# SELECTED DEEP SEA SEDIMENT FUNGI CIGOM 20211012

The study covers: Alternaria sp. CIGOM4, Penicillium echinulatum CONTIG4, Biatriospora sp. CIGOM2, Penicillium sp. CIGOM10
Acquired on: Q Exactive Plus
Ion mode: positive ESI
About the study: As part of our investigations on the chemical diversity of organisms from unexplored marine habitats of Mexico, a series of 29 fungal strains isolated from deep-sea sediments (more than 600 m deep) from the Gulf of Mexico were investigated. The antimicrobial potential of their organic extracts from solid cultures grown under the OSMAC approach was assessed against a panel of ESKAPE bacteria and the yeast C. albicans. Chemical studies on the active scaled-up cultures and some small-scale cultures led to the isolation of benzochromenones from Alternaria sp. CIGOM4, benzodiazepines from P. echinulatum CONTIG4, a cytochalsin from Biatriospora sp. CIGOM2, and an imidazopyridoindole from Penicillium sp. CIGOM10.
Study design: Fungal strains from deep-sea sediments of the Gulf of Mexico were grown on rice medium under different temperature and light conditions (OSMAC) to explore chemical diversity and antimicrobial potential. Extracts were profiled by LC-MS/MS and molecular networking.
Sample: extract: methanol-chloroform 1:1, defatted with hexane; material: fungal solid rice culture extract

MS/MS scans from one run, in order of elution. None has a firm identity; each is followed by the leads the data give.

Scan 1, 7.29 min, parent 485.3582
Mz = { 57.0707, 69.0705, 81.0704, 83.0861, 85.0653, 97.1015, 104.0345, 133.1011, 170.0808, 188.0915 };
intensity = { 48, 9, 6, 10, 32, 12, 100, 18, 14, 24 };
Small ions: 133.1011 C10H13+, 104.0345 C3H6NO3+, 97.1015 C7H13+, 85.0653 C5H9O+, 83.0861 C6H11+, 81.0704 C6H9+.

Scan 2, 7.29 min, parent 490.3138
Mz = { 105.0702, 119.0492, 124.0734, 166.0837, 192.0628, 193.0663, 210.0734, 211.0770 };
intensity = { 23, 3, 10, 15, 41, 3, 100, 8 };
Best ion formula, uncertain: C26H45NNaO6+. Confidence 0.66.
Assigned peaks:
- 105.0702 C8H9+
- 124.0734 C5H11NNaO+
- 166.0837 C7H13NNaO2+
- 192.0628 C8H11NNaO3+
- 210.0734 C8H13NNaO4+

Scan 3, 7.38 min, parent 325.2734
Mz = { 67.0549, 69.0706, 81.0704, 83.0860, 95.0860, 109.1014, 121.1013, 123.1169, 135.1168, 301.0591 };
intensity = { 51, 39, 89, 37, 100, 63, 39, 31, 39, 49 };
Small ions: 135.1168 C10H15+, 123.1169 C9H15+, 121.1013 C9H13+, 109.1014 C8H13+, 95.0860 C7H11+, 83.0860 C6H11+, 81.0704 C6H9+.

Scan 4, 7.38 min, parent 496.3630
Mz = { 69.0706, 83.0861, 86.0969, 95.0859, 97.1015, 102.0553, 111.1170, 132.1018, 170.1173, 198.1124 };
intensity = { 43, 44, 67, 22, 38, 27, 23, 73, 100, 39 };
Ion C28H50NO6+, likely [M+H]+ of C28H49NO6; structure open. Confidence 0.79.
Assigned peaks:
- 69.0706 C5H9+
- 83.0861 C6H11+
- 86.0969 C5H12N+
- 95.0859 C7H11+
- 97.1015 C7H13+
- 102.0553 C4H8NO2+
- 111.1170 C8H15+
- 132.1018 C6H14NO2+
- 170.1173 C9H16NO2+
- 198.1124 C10H16NO3+

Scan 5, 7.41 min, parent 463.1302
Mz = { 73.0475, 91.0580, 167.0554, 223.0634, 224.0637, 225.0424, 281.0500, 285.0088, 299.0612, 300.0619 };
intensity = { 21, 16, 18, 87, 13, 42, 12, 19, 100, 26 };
Unknown.

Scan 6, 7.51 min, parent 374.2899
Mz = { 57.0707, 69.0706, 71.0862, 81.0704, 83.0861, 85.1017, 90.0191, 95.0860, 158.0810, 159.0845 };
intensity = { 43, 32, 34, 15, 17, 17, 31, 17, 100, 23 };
Best ion formula, uncertain: C20H40NO5+. Confidence 0.82.
Assigned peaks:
- 57.0707 C4H9+
- 69.0706 C5H9+
- 71.0862 C5H11+
- 81.0704 C6H9+
- 83.0861 C6H11+
- 85.1017 C6H13+
- 90.0191 C2H4NO3+
- 95.0860 C7H11+
- 158.0810 C7H12NO3+

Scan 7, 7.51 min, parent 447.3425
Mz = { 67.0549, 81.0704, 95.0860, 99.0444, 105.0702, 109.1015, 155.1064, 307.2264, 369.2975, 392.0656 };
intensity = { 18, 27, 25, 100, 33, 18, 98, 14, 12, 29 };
Losses from the precursor: C6H6 to 369.2975. Small ions: 109.1015 C8H13+, 105.0702 C8H9+, 99.0444 C5H7O2+, 95.0860 C7H11+, 81.0704 C6H9+.

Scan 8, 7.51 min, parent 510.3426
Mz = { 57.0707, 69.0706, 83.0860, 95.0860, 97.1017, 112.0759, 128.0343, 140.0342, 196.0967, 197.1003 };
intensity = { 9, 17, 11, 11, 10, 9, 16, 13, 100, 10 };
Formula candidates: C28H48NO7+ (74% of fragment height). If C28H48NO7+: fragments: 196.0967 C10H14NO3+, 140.0342 C6H6NO3+, 128.0343 C5H6NO3+, 112.0759 C6H10NO+, 97.1017 C7H13+, 95.0860 C7H11+, 83.0860 C6H11+, 69.0706 C5H9+, 57.0707 C4H9+.
